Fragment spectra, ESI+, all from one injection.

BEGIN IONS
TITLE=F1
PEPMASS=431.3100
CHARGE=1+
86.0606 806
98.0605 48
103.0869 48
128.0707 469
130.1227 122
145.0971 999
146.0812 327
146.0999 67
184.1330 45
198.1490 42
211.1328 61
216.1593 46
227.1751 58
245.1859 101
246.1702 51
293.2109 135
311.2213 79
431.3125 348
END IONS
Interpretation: Low-mass fragments fit 146.0812 C6H12NO3+, 145.0971 C6H13N2O2+, 130.1227 C7H16NO+, 128.0707 C6H10NO2+, 86.0606 C4H8NO+. Ranked ion formulas (unconfirmed): C22H43N2O6+ (89% of fragment height). RT = 3.2 min

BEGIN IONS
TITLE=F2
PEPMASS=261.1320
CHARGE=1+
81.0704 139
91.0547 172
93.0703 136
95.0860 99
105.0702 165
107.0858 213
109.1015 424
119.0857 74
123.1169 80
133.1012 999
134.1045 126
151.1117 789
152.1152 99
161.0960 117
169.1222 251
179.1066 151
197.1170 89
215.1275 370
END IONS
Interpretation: Ion formula probably C12H21O6+. Estimated probability 0.77. RT = 3.3 min.
Peak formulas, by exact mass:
- 81.0704 C6H9+
- 91.0547 C7H7+
- 93.0703 C7H9+
- 95.0860 C7H11+
- 105.0702 C8H9+
- 107.0858 C8H11+
- 109.1015 C8H13+
- 119.0857 C9H11+
- 123.1169 C9H15+
- 151.1117 C10H15O+
- 161.0960 C11H13O+
- 169.1222 C10H17O2+ (C2H4O4 lost)
- 179.1066 C11H15O2+ (CH6O4 lost)
- 197.1170 C11H17O3+ (CH2O2 + H2O lost)
- 215.1275 C11H19O4+ (CH2O2 lost)

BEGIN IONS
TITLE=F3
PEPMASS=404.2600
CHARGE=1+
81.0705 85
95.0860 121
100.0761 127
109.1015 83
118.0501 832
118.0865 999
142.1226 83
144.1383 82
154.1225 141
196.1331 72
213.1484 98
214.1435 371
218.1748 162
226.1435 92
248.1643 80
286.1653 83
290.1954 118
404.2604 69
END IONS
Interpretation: Low-mass fragments fit 144.1383 C8H18NO+, 118.0865 C5H12NO2+, 118.0501 C4H8NO3+, 109.1015 C8H13+, 100.0761 C5H10NO+, 95.0860 C7H11+, 81.0705 C6H9+. RT = 3.2 min

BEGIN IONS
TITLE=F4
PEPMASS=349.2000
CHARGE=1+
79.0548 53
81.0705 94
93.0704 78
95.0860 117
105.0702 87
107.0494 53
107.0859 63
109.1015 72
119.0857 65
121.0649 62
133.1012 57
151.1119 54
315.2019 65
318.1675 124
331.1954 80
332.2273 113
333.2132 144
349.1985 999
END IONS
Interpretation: Low-mass fragments fit 151.1119 C10H15O+, 121.0649 C8H9O+, 119.0857 C9H11+, 109.1015 C8H13+, 107.0859 C8H11+, 107.0494 C7H7O+, 105.0702 C8H9+, 95.0860 C7H11+, 93.0704 C7H9+, 81.0705 C6H9+, 79.0548 C6H7+. RT = 3.4 min

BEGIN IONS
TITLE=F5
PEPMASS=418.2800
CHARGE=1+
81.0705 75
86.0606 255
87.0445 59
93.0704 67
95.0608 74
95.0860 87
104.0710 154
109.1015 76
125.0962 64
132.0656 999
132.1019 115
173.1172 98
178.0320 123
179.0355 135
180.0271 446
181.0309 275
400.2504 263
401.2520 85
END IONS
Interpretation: C21H40NO7+; most likely C21H39NO7 as [M+H]+. No structure assigned. Estimated probability 0.77. RT = 3.4 min.
Peak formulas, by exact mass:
- 81.0705 C6H9+
- 86.0606 C4H8NO+
- 87.0445 C4H7O2+
- 93.0704 C7H9+
- 95.0860 C7H11+
- 104.0710 C4H10NO2+
- 109.1015 C8H13+
- 132.0656 C5H10NO3+
- 132.1019 C6H14NO2+
- 173.1172 C9H17O3+

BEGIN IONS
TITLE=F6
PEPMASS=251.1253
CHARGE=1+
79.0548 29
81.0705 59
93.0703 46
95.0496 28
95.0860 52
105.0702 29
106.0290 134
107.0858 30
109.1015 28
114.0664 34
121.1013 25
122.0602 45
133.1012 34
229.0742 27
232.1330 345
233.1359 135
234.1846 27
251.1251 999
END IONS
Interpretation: Composition C12H20NaO4+; not identified further. This ion alone may not settle the call. RT = 3.2 min

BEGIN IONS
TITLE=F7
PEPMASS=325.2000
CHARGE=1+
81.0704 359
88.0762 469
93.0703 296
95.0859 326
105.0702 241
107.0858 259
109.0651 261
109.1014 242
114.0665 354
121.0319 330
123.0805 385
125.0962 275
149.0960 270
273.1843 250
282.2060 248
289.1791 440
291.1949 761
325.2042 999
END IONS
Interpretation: Neutral losses: 2 H2O to 289.1791. Low-mass fragments fit 123.0805 C8H11O+, 114.0665 C4H8N3O+, 109.1014 C8H13+, 109.0651 C7H9O+, 107.0858 C8H11+, 105.0702 C8H9+, 95.0859 C7H11+, 93.0703 C7H9+, 88.0762 C4H10NO+, 81.0704 C6H9+. RT = 3.3 min

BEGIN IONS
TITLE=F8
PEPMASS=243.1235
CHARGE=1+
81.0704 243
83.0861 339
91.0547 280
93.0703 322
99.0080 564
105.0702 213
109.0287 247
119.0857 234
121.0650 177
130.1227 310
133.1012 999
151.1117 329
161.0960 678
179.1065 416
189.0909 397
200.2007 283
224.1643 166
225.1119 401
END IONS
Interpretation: Neutral losses: C6H10O5 to 81.0704. Low-mass fragments fit 121.0650 C8H9O+, 119.0857 C9H11+, 109.0287 C6H5O2+, 105.0702 C8H9+, 99.0080 C4H3O3+, 93.0703 C7H9+, 91.0547 C7H7+, 83.0861 C6H11+, 81.0704 C6H9+. RT = 3.2 min

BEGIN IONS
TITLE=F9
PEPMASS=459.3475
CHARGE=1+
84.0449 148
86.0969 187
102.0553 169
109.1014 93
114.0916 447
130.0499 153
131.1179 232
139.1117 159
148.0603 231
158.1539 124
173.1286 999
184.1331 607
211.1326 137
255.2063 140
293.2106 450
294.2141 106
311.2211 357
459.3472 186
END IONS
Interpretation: Low-mass fragments fit 173.1286 C8H17N2O2+, 131.1179 C6H15N2O+, 130.0499 C5H8NO3+, 114.0916 C6H12NO+, 109.1014 C8H13+, 102.0553 C4H8NO2+, 86.0969 C5H12N+, 84.0449 C4H6NO+. RT = 3.3 min

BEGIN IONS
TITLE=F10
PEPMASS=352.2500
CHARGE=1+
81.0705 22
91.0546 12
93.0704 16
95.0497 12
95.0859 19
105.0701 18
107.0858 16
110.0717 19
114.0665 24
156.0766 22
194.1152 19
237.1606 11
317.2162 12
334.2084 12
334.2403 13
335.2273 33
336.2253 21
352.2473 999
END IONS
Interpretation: Ion formula probably C20H34NO4+. The call may need more than this one scan. Estimated probability 0.54. RT = 3.4 min.
Peak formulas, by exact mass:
- 81.0705 C6H9+
- 91.0546 C7H7+
- 93.0704 C7H9+
- 95.0497 C6H7O+
- 95.0859 C7H11+
- 105.0701 C8H9+
- 107.0858 C8H11+
- 352.2473 C20H34NO4+ precursor

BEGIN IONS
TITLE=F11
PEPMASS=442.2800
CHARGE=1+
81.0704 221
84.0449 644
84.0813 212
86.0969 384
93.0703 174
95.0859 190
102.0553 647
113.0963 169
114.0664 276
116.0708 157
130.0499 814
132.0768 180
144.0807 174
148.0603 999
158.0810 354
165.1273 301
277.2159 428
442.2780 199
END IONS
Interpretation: C23H40NO7+; most likely C23H39NO7 as [M+H]+. No structure assigned. Estimated probability 0.76. RT = 3.3 min.
Peak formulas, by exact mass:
- 81.0704 C6H9+
- 84.0449 C4H6NO+
- 84.0813 C5H10N+
- 86.0969 C5H12N+
- 93.0703 C7H9+
- 95.0859 C7H11+
- 102.0553 C4H8NO2+
- 113.0963 C7H13O+
- 116.0708 C5H10NO2+
- 130.0499 C5H8NO3+
- 144.0807 C10H10N+
- 148.0603 C5H10NO4+
- 158.0810 C7H12NO3+
- 165.1273 C11H17O+
- 277.2159 C18H29O2+
- 442.2780 C23H40NO7+ precursor

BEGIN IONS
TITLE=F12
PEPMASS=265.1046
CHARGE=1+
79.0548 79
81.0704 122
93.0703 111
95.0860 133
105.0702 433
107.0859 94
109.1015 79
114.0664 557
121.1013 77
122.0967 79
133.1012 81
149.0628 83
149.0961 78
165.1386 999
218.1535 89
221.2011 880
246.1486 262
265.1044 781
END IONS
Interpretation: Composition C12H18NaO5+; not identified further. This ion alone may not settle the call. RT = 3.2 min

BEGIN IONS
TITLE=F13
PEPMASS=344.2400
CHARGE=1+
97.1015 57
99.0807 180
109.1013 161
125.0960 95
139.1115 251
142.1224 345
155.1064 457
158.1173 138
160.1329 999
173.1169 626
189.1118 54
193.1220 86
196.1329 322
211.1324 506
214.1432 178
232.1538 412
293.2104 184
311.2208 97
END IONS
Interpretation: Low-mass fragments fit 109.1013 C8H13+, 99.0807 C6H11O+, 97.1015 C7H13+. RT = 3.2 min

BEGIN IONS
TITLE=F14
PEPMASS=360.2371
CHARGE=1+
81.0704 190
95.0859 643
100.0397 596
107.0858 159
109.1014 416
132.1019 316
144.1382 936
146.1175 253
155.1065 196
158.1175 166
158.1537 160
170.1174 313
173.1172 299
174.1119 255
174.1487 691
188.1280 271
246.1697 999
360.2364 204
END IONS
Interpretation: Ion formula probably C18H34NO6+. This scan alone may not settle the call. Estimated probability 0.66. RT = 3.3 min.
Peak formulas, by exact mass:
- 81.0704 C6H9+
- 95.0859 C7H11+
- 100.0397 C4H6NO2+
- 107.0858 C8H11+
- 109.1014 C8H13+
- 132.1019 C6H14NO2+
- 144.1382 C8H18NO+
- 146.1175 C7H16NO2+
- 155.1065 C9H15O2+
- 158.1175 C8H16NO2+
- 158.1537 C9H20NO+
- 170.1174 C9H16NO2+
- 173.1172 C9H17O3+
- 174.1119 C8H16NO3+
- 174.1487 C9H20NO2+
- 188.1280 C9H18NO3+
- 246.1697 C12H24NO4+
- 360.2364 C18H34NO6+ precursor

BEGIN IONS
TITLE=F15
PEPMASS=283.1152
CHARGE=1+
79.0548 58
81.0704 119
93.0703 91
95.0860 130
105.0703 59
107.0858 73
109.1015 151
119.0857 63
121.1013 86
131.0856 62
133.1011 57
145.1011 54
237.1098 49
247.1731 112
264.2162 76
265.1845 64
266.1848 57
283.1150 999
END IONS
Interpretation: Ion formula probably C12H20NaO6+. This ion alone may not settle the call. Estimated probability 0.76. RT = 3.3 min.
Peak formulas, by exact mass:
- 79.0548 C6H7+
- 81.0704 C6H9+
- 93.0703 C7H9+
- 95.0860 C7H11+
- 105.0703 C8H9+
- 107.0858 C8H11+
- 109.1015 C8H13+
- 119.0857 C9H11+
- 131.0856 C10H11+
- 145.1011 C11H13+
- 237.1098 C11H18NaO4+ (CH2O2 lost)
- 283.1150 C12H20NaO6+ precursor

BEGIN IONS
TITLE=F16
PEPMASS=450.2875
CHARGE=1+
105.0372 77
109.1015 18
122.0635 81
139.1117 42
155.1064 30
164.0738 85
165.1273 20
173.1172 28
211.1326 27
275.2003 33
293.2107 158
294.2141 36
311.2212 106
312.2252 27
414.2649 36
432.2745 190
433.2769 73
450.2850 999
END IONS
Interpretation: Low-mass fragments fit 139.1117 C9H15O+, 109.1015 C8H13+. RT = 3.2 min

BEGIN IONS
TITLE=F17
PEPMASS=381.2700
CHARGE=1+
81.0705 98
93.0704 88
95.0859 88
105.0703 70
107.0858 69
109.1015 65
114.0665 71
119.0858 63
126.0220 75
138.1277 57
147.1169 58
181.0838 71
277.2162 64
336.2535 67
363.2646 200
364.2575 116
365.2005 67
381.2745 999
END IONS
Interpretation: Low-mass fragments fit 147.1169 C11H15+, 138.1277 C9H16N+, 119.0858 C9H11+, 114.0665 C4H8N3O+, 109.1015 C8H13+, 107.0858 C8H11+, 105.0703 C8H9+, 95.0859 C7H11+, 93.0704 C7H9+, 81.0705 C6H9+. RT = 3.4 min

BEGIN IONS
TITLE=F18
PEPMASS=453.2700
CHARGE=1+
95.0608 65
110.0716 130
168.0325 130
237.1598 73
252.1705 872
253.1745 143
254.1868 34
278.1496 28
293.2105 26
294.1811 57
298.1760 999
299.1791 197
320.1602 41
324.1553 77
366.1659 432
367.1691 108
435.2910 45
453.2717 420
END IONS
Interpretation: Low-mass fragments fit 110.0716 C5H8N3+, 95.0608 C5H7N2+. Ranked ion formulas (unconfirmed): C22H37N4O6+ (78% of fragment height). RT = 3.3 min

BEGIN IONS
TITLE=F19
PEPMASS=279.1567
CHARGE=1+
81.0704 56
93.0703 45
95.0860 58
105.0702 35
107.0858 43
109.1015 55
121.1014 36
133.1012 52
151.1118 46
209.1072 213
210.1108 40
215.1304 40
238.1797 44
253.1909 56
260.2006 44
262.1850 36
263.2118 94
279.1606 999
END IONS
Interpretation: Low-mass fragments fit 151.1118 C10H15O+, 109.1015 C8H13+, 107.0858 C8H11+, 95.0860 C7H11+, 93.0703 C7H9+, 81.0704 C6H9+. RT = 3.3 min

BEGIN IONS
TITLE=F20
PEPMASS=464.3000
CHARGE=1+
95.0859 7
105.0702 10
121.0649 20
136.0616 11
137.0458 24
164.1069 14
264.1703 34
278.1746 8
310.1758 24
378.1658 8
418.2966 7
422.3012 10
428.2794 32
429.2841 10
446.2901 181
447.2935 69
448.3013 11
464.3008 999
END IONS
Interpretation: Neutral losses: H2O to 446.2901, 2 H2O to 428.2794. Low-mass fragments fit 137.0458 C5H5N4O+, 121.0649 C8H9O+, 105.0702 C8H9+. RT = 3.4 min

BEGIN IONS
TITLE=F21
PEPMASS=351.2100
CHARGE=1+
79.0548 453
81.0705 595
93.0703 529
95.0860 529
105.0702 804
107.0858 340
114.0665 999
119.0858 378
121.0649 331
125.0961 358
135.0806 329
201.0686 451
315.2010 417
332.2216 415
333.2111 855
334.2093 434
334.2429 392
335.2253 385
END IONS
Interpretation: Low-mass fragments fit 135.0806 C9H11O+, 121.0649 C8H9O+, 119.0858 C9H11+, 114.0665 C4H8N3O+, 107.0858 C8H11+, 105.0702 C8H9+, 95.0860 C7H11+, 93.0703 C7H9+, 81.0705 C6H9+, 79.0548 C6H7+. RT = 3.3 min

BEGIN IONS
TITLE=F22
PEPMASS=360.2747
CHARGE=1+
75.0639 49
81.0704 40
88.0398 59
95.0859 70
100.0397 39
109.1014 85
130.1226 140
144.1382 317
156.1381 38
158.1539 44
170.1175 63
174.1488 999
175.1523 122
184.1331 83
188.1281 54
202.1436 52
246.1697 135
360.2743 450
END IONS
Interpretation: Ranked ion formulas (unconfirmed): C19H38NO5+ (91% of fragment height). Under C19H38NO5+: fragments: 246.1697 C12H24NO4+, 202.1436 C10H20NO3+, 188.1281 C9H18NO3+, 184.1331 C10H18NO2+, 174.1488 C9H20NO2+, 170.1175 C9H16NO2+, 158.1539 C9H20NO+, 144.1382 C8H18NO+, 130.1226 C7H16NO+, 109.1014 C8H13+, 95.0859 C7H11+, 88.0398 C3H6NO2+, 81.0704 C6H9+. RT = 3.2 min

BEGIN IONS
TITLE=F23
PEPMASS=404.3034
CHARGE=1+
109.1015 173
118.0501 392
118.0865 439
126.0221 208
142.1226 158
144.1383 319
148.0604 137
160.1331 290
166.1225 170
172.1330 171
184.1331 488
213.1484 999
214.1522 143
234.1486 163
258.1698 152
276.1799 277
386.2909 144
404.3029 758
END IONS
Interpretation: Low-mass fragments fit 144.1383 C8H18NO+, 142.1226 C8H16NO+, 118.0865 C5H12NO2+, 118.0501 C4H8NO3+, 109.1015 C8H13+. RT = 3.4 min

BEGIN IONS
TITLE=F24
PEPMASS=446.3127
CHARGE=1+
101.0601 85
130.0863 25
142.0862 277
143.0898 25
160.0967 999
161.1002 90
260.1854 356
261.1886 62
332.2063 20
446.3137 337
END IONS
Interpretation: Ranked ion formulas (unconfirmed): C23H44NO7+ (78% of fragment height). If right, neutral C23H43NO7, [M+H]+. Under C23H44NO7+: fragment formulas: 260.1854 C13H26NO4+, 160.0967 C7H14NO3+, 142.0862 C7H12NO2+, 101.0601 C5H9O2+. RT = 3.4 min

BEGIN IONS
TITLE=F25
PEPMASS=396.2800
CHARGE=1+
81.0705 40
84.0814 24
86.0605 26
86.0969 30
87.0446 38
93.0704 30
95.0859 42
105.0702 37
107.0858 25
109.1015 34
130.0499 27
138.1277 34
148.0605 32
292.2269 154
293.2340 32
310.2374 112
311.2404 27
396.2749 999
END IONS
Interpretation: Low-mass fragments fit 138.1277 C9H16N+, 130.0499 C5H8NO3+, 109.1015 C8H13+, 107.0858 C8H11+, 105.0702 C8H9+, 95.0859 C7H11+, 93.0704 C7H9+, 87.0446 C4H7O2+, 86.0969 C5H12N+, 86.0605 C4H8NO+, 84.0814 C5H10N+, 81.0705 C6H9+. RT = 3.4 min

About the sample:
Source given for the study: Homo sapiens
Mass spectrometer: Q Exactive
Preparation in this study: Soil swab extracts analysed by LC-MS/MS on a Q Exactive; injection blanks and an extraction blank included.
Health: post rupture
Material: soil beneath corpse left hip
Setting: pine forest
Treatment: corpse decomposition
Time: 18 days since placement
Project: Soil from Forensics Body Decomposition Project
Keywords: Corpse, Swab, Decomposition
